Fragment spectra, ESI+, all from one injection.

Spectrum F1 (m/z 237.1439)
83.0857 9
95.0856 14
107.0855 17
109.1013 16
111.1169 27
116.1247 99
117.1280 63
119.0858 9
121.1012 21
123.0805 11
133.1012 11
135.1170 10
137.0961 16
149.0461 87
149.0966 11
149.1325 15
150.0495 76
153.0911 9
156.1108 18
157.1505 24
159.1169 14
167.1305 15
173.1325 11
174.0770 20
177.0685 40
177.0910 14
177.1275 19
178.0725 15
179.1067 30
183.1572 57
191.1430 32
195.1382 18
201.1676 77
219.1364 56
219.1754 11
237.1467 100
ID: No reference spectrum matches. No formula scored well. Neutral losses: HCl to 201.1676. Low-mass fragments fit 173.1325 C13H17+, 159.1169 C12H15+, 149.1325 C11H17+, 135.1170 C10H15+, 133.1012 C10H13+, 121.1012 C9H13+, 119.0858 C9H11+, 111.1169 C8H15+, 109.1013 C8H13+, 107.0855 C8H11+, 95.0856 C7H11+, 83.0857 C6H11+. It comes off at 8.3 min.

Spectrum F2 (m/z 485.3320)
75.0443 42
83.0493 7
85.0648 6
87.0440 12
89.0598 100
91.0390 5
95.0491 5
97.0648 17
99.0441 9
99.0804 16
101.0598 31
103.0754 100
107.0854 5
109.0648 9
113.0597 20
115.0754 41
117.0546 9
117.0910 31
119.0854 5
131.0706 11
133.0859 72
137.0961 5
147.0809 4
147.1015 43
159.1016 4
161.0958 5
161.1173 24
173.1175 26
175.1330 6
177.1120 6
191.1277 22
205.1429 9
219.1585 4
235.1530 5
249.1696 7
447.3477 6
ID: Likely formula C23H48O10 ([M+H]+, ion C23H49O10+). (p = 0.89). It comes off at 6.0 min.
Annotated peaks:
- 249.1696 = C12H25O5+
- 219.1585 = C11H23O4+
- 205.1429 = C10H21O4+
- 191.1277 = C9H19O4+
- 177.1120 = C8H17O4+
- 175.1330 = C9H19O3+
- 173.1175 = C9H17O3+
- 161.1173 = C8H17O3+
- 161.0958 = C11H13O+
- 159.1016 = C8H15O3+
- 147.1015 = C7H15O3+
- 147.0809 = C10H11O+
- 137.0961 = C9H13O+
- 133.0859 = C6H13O3+
- 131.0706 = C6H11O3+
- 119.0854 = C9H11+
- 117.0910 = C6H13O2+
- 117.0546 = C5H9O3+
- 115.0754 = C6H11O2+
- 113.0597 = C6H9O2+
- 109.0648 = C7H9O+
- 107.0854 = C8H11+
- 103.0754 = C5H11O2+
- 101.0598 = C5H9O2+
- 99.0804 = C6H11O+
- 99.0441 = C5H7O2+
- 97.0648 = C6H9O+
- 95.0491 = C6H7O+
- 91.0390 = C3H7O3+
- 89.0598 = C4H9O2+
- 87.0440 = C4H7O2+
- 85.0648 = C5H9O+
- 83.0493 = C5H7O+
- 75.0443 = C3H7O2+

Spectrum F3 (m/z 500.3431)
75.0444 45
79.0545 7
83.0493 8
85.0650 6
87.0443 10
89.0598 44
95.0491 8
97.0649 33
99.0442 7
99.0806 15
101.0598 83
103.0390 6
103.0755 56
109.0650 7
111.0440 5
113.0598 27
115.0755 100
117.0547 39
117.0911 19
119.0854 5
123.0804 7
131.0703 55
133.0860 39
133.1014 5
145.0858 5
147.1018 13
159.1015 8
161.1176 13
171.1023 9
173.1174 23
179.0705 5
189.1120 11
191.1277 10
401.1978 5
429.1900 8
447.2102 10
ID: Ion formula probably C23H50NO10+. This spectrum alone may not be enough to confirm it. (p = 0.74). It comes off at 6.1 min.
Annotated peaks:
- 191.1277 = C9H19O4+
- 189.1120 = C9H17O4+
- 179.0705 = C10H11O3+
- 173.1174 = C9H17O3+
- 171.1023 = C9H15O3+
- 161.1176 = C8H17O3+
- 159.1015 = C8H15O3+
- 147.1018 = C7H15O3+
- 145.0858 = C7H13O3+
- 133.1014 = C10H13+
- 133.0860 = C6H13O3+
- 131.0703 = C6H11O3+
- 123.0804 = C8H11O+
- 119.0854 = C9H11+
- 117.0911 = C6H13O2+
- 117.0547 = C5H9O3+
- 115.0755 = C6H11O2+
- 113.0598 = C6H9O2+
- 111.0440 = C6H7O2+
- 109.0650 = C7H9O+
- 103.0755 = C5H11O2+
- 103.0390 = C4H7O3+
- 101.0598 = C5H9O2+
- 99.0806 = C6H11O+
- 99.0442 = C5H7O2+
- 97.0649 = C6H9O+
- 95.0491 = C6H7O+
- 89.0598 = C4H9O2+
- 87.0443 = C4H7O2+
- 85.0650 = C5H9O+
- 83.0493 = C5H7O+
- 79.0545 = C6H7+
- 75.0444 = C3H7O2+

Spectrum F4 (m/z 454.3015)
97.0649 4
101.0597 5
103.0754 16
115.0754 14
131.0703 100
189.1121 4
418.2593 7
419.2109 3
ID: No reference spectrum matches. Tentative formulas, best first: C21H44NO9+ 0.58. The first would be C21H40O9 as [M+NH4]+. Under C21H44NO9+: fragments: 189.1121 C9H17O4+, 131.0703 C6H11O3+, 115.0754 C6H11O2+, 103.0754 C5H11O2+, 101.0597 C5H9O2+. It comes off at 7.5 min.

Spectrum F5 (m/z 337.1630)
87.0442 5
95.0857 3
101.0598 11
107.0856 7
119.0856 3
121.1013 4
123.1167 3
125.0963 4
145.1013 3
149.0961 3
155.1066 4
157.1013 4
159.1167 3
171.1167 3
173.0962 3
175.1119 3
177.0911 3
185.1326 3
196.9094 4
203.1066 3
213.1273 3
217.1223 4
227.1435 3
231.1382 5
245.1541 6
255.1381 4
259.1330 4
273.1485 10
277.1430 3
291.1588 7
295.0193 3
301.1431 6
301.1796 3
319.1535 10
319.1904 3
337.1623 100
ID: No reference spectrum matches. No formula scored well. Neutral losses: H2O to 319.1535, 2 H2O to 301.1431, CH2O2 to 291.1588, C2H4O2 to 277.1430. Low-mass fragments fit 171.1167 C13H15+, 159.1167 C12H15+, 157.1013 C12H13+, 155.1066 C9H15O2+, 149.0961 C10H13O+, 145.1013 C11H13+, 125.0963 C8H13O+, 123.1167 C9H15+, 121.1013 C9H13+, 119.0856 C9H11+, 107.0856 C8H11+, 101.0598 C5H9O2+, 95.0857 C7H11+, 87.0442 C4H7O2+. It comes off at 6.4 min.

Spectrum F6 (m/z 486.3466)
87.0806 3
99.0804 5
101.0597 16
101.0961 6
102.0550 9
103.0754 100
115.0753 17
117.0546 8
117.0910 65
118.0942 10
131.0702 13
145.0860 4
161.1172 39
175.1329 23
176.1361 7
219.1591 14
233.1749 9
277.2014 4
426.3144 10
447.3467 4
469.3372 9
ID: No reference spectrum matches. No formula scored well. Low-mass fragments fit 161.1172 C8H17O3+, 131.0702 C6H11O3+, 117.0910 C6H13O2+, 117.0546 C5H9O3+, 115.0753 C6H11O2+, 103.0754 C5H11O2+, 102.0550 C4H8NO2+, 101.0961 C6H13O+, 101.0597 C5H9O2+. It comes off at 7.3 min.

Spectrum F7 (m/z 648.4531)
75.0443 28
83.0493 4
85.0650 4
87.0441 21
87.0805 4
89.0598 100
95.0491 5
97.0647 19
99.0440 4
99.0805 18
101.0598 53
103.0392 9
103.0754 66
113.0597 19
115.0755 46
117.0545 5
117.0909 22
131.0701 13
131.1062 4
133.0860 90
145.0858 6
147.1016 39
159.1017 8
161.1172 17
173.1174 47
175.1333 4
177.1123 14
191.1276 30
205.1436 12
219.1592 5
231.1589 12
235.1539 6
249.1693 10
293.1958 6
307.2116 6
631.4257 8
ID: Likely formula C30H62O13 ([M+NH4]+, ion C30H66NO13+). (p = 0.84). It comes off at 6.7 min.
Annotated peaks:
- 631.4257 = C30H63O13+ (loss of NH3)
- 307.2116 = C15H31O6+
- 293.1958 = C14H29O6+
- 249.1693 = C12H25O5+
- 235.1539 = C11H23O5+
- 231.1589 = C12H23O4+
- 219.1592 = C11H23O4+
- 205.1436 = C10H21O4+
- 191.1276 = C9H19O4+
- 177.1123 = C8H17O4+
- 173.1174 = C9H17O3+
- 161.1172 = C8H17O3+
- 159.1017 = C8H15O3+
- 147.1016 = C7H15O3+
- 145.0858 = C7H13O3+
- 133.0860 = C6H13O3+
- 131.0701 = C6H11O3+
- 117.0909 = C6H13O2+
- 117.0545 = C5H9O3+
- 115.0755 = C6H11O2+
- 113.0597 = C6H9O2+
- 103.0754 = C5H11O2+
- 103.0392 = C4H7O3+
- 101.0598 = C5H9O2+
- 99.0805 = C6H11O+
- 97.0647 = C6H9O+
- 95.0491 = C6H7O+
- 89.0598 = C4H9O2+
- 87.0441 = C4H7O2+
- 85.0650 = C5H9O+
- 83.0493 = C5H7O+
- 75.0443 = C3H7O2+

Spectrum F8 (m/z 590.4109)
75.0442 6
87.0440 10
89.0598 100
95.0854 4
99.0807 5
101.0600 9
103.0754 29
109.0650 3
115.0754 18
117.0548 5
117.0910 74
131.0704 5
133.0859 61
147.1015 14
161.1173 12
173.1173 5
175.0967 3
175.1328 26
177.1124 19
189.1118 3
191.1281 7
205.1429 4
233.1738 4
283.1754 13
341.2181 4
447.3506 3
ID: Ion formula probably C27H60NO12+. (p = 0.51). It comes off at 6.4 min.
Annotated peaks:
- 341.2181 = C15H33O8+
- 283.1754 = C12H27O7+
- 205.1429 = C10H21O4+
- 191.1281 = C9H19O4+
- 177.1124 = C8H17O4+
- 175.1328 = C9H19O3+
- 173.1173 = C9H17O3+
- 161.1173 = C8H17O3+
- 147.1015 = C7H15O3+
- 133.0859 = C6H13O3+
- 131.0704 = C6H11O3+
- 117.0910 = C6H13O2+
- 117.0548 = C5H9O3+
- 115.0754 = C6H11O2+
- 103.0754 = C5H11O2+
- 101.0600 = C5H9O2+
- 99.0807 = C6H11O+
- 89.0598 = C4H9O2+
- 87.0440 = C4H7O2+
- 75.0442 = C3H7O2+

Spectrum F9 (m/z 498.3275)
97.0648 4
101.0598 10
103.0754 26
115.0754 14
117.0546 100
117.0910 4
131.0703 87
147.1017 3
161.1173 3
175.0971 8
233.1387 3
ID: Likely formula C23H44O10 ([M+NH4]+, ion C23H48NO10+). (p = 0.73). It comes off at 7.5 min.
Annotated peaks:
- 175.0971 = C8H15O4+
- 131.0703 = C6H11O3+
- 117.0546 = C5H9O3+
- 115.0754 = C6H11O2+
- 103.0754 = C5H11O2+
- 101.0598 = C5H9O2+
- 97.0648 = C6H9O+

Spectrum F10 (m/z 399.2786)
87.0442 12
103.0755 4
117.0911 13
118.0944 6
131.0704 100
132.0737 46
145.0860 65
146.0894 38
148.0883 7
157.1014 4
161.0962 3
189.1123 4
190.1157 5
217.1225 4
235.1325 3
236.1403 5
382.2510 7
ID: Ion formula probably C18H40NO8+. What was isolated is the M+1 isotope of that ion. (p = 0.54). It comes off at 7.0 min.

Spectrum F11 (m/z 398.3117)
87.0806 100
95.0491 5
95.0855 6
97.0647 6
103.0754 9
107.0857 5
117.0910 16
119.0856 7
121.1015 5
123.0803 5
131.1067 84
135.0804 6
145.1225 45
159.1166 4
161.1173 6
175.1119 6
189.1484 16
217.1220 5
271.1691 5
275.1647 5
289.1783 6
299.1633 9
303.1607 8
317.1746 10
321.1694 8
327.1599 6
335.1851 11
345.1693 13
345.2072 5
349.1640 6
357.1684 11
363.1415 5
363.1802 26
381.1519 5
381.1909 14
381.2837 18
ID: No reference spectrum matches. No formula scored well. Low-mass fragments fit 161.1173 C8H17O3+, 145.1225 C8H17O2+, 135.0804 C9H11O+, 131.1067 C7H15O2+, 123.0803 C8H11O+, 121.1015 C9H13+, 119.0856 C9H11+, 117.0910 C6H13O2+, 103.0754 C5H11O2+, 97.0647 C6H9O+, 95.0855 C7H11+, 95.0491 C6H7O+, 87.0806 C5H11O+. It comes off at 7.7 min.

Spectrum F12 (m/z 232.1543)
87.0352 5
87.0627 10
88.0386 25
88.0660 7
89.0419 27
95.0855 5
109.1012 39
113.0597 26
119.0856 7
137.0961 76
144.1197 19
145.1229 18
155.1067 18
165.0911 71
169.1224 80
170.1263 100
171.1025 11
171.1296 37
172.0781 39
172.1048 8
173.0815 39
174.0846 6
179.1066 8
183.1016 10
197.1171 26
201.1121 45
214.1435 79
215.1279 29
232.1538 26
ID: Ion formula C11H22NO4+; adduct and structure open. (p = 0.99). It comes off at 6.6 min.
Annotated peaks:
- 232.1538 = C11H22NO4+ (precursor)
- 215.1279 = C11H19O4+ (loss of NH3)
- 214.1435 = C11H20NO3+ (loss of H2O)
- 201.1121 = C10H17O4+ (loss of CH5N)
- 197.1171 = C11H17O3+ (loss of H2O + NH3)
- 183.1016 = C10H15O3+ (loss of CH7NO)
- 179.1066 = C11H15O2+ (loss of 2 H2O + NH3)
- 173.0815 = C8H13O4+ (loss of C3H9N)
- 171.1025 = C9H15O3+ (loss of C2H7NO)
- 169.1224 = C10H17O2+ (loss of CH5NO2)
- 165.0911 = C10H13O2+ (loss of CH9NO2)
- 155.1067 = C9H15O2+ (loss of C2H7NO2)
- 145.1229 = C8H17O2+ (loss of C3H5NO2)
- 137.0961 = C9H13O+ (loss of C2H9NO3)
- 119.0856 = C9H11+
- 113.0597 = C6H9O2+
- 109.1012 = C8H13+
- 95.0855 = C7H11+

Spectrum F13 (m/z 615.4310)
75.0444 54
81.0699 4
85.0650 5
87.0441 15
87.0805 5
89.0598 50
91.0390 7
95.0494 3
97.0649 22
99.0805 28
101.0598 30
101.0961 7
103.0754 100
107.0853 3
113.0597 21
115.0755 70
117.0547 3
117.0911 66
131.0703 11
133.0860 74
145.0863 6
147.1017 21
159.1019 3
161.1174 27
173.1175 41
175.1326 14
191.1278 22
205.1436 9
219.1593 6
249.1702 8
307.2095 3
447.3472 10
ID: Likely formula C30H62O12 ([M+H]+, ion C30H63O12+). Likely class: Organooxygen compounds. (p = 0.82). It comes off at 7.7 min.
Annotated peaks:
- 249.1702 = C12H25O5+
- 219.1593 = C11H23O4+
- 205.1436 = C10H21O4+
- 191.1278 = C9H19O4+
- 175.1326 = C9H19O3+
- 173.1175 = C9H17O3+
- 161.1174 = C8H17O3+
- 147.1017 = C7H15O3+
- 145.0863 = C7H13O3+
- 133.0860 = C6H13O3+
- 131.0703 = C6H11O3+
- 117.0911 = C6H13O2+
- 115.0755 = C6H11O2+
- 113.0597 = C6H9O2+
- 103.0754 = C5H11O2+
- 101.0961 = C6H13O+
- 101.0598 = C5H9O2+
- 99.0805 = C6H11O+
- 97.0649 = C6H9O+
- 91.0390 = C3H7O3+
- 89.0598 = C4H9O2+
- 87.0805 = C5H11O+
- 87.0441 = C4H7O2+
- 85.0650 = C5H9O+
- 75.0444 = C3H7O2+

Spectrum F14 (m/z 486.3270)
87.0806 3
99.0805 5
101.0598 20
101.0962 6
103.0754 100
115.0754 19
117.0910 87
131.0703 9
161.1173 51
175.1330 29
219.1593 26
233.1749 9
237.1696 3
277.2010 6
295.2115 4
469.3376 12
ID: Likely formula C22H44O10 ([M+NH4]+, ion C22H48NO10+). (p = 0.75). It comes off at 7.1 min.
Annotated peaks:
- 295.2115 = C14H31O6+
- 277.2010 = C14H29O5+
- 233.1749 = C12H25O4+
- 219.1593 = C11H23O4+
- 175.1330 = C9H19O3+
- 161.1173 = C8H17O3+
- 131.0703 = C6H11O3+
- 117.0910 = C6H13O2+
- 115.0754 = C6H11O2+
- 103.0754 = C5H11O2+
- 101.0962 = C6H13O+
- 101.0598 = C5H9O2+
- 99.0805 = C6H11O+

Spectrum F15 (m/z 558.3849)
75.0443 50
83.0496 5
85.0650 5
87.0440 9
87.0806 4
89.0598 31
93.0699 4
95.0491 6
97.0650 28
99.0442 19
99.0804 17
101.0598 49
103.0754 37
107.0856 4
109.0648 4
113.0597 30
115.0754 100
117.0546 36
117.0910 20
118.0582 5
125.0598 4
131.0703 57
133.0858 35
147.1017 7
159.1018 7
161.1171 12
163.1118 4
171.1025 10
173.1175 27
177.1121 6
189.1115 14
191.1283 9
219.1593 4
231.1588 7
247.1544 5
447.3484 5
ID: Ion formula probably C26H56NO11+. This spectrum alone may not be enough to confirm it. (p = 0.73). It comes off at 6.7 min.
Annotated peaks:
- 247.1544 = C12H23O5+
- 231.1588 = C12H23O4+
- 191.1283 = C9H19O4+
- 189.1115 = C9H17O4+
- 177.1121 = C8H17O4+
- 173.1175 = C9H17O3+
- 171.1025 = C9H15O3+
- 161.1171 = C8H17O3+
- 159.1018 = C8H15O3+
- 147.1017 = C7H15O3+
- 133.0858 = C6H13O3+
- 131.0703 = C6H11O3+
- 117.0910 = C6H13O2+
- 117.0546 = C5H9O3+
- 115.0754 = C6H11O2+
- 113.0597 = C6H9O2+
- 109.0648 = C7H9O+
- 103.0754 = C5H11O2+
- 101.0598 = C5H9O2+
- 99.0804 = C6H11O+
- 99.0442 = C5H7O2+
- 97.0650 = C6H9O+
- 95.0491 = C6H7O+
- 93.0699 = C7H9+
- 89.0598 = C4H9O2+
- 87.0806 = C5H11O+
- 87.0440 = C4H7O2+
- 85.0650 = C5H9O+
- 83.0496 = C5H7O+
- 75.0443 = C3H7O2+

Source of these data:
Source given for the study: environmental samples
MS platform: Q Exactive
Study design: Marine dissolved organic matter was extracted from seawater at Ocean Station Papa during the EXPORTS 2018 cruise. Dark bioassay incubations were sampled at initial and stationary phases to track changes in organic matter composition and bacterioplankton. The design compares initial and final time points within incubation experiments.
This injection: material: seawater dissolved organic matter extract; extract: PPL solid-phase extraction, methanol eluate; setting: dark incubation experiment
Data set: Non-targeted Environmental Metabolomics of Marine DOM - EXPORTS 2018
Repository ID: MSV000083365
